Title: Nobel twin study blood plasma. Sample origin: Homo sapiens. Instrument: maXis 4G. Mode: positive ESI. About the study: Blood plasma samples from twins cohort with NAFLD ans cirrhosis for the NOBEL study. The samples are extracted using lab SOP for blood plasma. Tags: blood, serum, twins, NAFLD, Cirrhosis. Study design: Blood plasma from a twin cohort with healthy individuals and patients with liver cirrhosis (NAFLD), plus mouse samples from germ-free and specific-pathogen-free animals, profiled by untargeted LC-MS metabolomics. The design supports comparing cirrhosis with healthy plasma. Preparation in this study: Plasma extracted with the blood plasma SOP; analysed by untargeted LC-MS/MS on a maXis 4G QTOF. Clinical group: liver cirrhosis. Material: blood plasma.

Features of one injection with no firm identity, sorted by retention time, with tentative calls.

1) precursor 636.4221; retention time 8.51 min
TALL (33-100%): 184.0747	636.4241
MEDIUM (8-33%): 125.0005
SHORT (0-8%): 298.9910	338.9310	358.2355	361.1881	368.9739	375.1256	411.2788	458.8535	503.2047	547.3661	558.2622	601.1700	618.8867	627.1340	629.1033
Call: Best ion formula, uncertain: C32H63NO9P+.
Peaks:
- 636.4241 C32H63NO9P+ precursor
- 358.2355 C15H37NO6P+
- 184.0747 C12H10NO+
- 125.0005 C2H6O4P+

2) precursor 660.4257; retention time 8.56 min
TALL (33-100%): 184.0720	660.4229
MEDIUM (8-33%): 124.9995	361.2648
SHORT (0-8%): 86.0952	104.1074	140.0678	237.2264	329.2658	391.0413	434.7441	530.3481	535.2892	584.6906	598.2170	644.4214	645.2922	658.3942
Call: Best ion formula, uncertain: C34H63NO9P+. A better scan would help confirm this.
Peaks:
- 660.4229 C34H63NO9P+ precursor
- 530.3481 C31H48NO6+
- 184.0720 C9H12O4+•
- 124.9995 C2H6O4P+
- 104.1074 C5H14NO+

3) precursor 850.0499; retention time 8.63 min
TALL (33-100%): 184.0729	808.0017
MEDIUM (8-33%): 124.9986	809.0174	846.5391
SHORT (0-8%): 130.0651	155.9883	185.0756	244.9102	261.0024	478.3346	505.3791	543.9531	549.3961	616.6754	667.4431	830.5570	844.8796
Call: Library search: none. No formula scored well. Mass differences fit C3H6 to 808.0017. Fragments with one fitting formula: 130.0651 C9H8N+.

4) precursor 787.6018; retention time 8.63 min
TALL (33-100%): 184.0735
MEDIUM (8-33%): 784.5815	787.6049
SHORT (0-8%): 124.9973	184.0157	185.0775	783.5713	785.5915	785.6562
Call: Best ion formula, uncertain: C44H85NO8P+. Likely class: Glycerophospholipids. The selected precursor is its M+1 isotope peak.

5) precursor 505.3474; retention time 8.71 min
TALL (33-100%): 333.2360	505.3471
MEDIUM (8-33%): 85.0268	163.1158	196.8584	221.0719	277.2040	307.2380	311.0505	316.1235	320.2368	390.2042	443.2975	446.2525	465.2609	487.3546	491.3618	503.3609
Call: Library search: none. No formula scored well.

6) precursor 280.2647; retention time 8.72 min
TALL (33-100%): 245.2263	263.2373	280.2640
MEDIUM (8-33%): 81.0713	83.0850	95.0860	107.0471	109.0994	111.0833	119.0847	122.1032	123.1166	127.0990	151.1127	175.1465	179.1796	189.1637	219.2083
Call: Tentatively the lipid FA 18:2 amide (C18H33NO, [M+H]+). A better scan would help confirm this.
Peaks:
- 280.2640 C18H34NO+ precursor
- 263.2373 C18H31O+ (loss of NH3)
- 245.2263 C18H29+ (loss of H2O + NH3)
- 179.1796 C13H23+
- 123.1166 C9H15+
- 119.0847 C9H11+
- 95.0860 C7H11+
- 83.0850 C6H11+

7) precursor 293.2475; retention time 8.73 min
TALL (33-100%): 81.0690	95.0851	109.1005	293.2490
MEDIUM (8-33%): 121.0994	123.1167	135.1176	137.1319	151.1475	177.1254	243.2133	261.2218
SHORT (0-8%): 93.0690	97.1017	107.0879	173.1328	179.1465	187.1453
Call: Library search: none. No formula scored well. Mass differences fit CH4O to 261.2218. Fragments with one fitting formula: 151.1475 C11H19+, 137.1319 C10H17+, 123.1167 C9H15+, 109.1005 C8H13+, 95.0851 C7H11+.

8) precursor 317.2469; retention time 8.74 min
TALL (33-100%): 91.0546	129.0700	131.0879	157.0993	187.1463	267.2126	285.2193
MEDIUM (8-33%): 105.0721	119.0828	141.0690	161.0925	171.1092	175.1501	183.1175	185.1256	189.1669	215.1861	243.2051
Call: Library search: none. No formula scored well. Mass differences fit CH4O to 285.2193. Fragments with one fitting formula: 129.0700 C10H9+, 91.0546 C7H7+.

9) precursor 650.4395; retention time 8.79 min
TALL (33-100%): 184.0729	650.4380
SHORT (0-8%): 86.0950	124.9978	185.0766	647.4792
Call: Ion formula C33H65NO9P+; adduct and structure open. Likely class: Glycerophospholipids. A better scan would help confirm this.
Peaks:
- 650.4380 C33H65NO9P+ precursor
- 184.0729 C5H15NO4P+

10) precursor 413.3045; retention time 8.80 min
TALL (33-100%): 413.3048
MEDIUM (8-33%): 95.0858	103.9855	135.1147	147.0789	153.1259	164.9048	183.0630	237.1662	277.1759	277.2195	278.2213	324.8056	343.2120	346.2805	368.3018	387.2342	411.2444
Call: Ion formula C27H41O3+; adduct and structure open. A better scan would help confirm this. Some main peaks are unassigned, so the spectrum may be mixed.

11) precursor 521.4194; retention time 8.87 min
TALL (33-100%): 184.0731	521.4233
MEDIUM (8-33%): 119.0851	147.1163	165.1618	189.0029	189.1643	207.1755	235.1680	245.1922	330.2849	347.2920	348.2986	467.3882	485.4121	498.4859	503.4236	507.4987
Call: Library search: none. No formula scored well. Mass differences fit 3 H2O to 467.3882. Fragments with one fitting formula: 147.1163 C11H15+, 119.0851 C9H11+.

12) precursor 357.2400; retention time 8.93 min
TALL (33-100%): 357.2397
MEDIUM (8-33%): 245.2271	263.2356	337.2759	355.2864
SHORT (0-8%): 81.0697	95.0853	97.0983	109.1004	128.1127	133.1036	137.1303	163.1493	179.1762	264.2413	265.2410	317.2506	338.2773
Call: Tentatively Arachidonyl trifluoromethyl ketone, CCCCCC=CCC=CCC=CCC=CCCCC(=O)C(F)(F)F or a related isomer (C21H31F3O, [M+H]+). A better scan would help confirm this.
Peaks:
- 357.2397 C21H32F3O+ precursor
- 263.2356 C18H31O+ (loss of C3HF3)
- 245.2271 C15H30FO+
- 163.1493 C9H20FO+
- 109.1004 C8H13+
- 95.0853 C7H11+
- 81.0697 C6H9+

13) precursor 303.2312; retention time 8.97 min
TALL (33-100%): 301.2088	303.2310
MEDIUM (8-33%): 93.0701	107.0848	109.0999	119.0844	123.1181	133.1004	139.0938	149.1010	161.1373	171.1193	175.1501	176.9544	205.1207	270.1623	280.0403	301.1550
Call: Ion formula C20H31O2+; adduct and structure open. Some main peaks are unassigned, so the spectrum may be mixed.

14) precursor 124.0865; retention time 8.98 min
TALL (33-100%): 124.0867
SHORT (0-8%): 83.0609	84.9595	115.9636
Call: Best ion formula, uncertain: C6H10N3+. A better scan would help confirm this.

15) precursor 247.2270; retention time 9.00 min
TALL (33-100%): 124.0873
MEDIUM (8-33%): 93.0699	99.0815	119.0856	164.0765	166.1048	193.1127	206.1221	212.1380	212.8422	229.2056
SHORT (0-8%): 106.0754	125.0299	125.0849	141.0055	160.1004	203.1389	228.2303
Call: Best ion formula, uncertain: C14H31O3+. This ion alone may not settle the call.
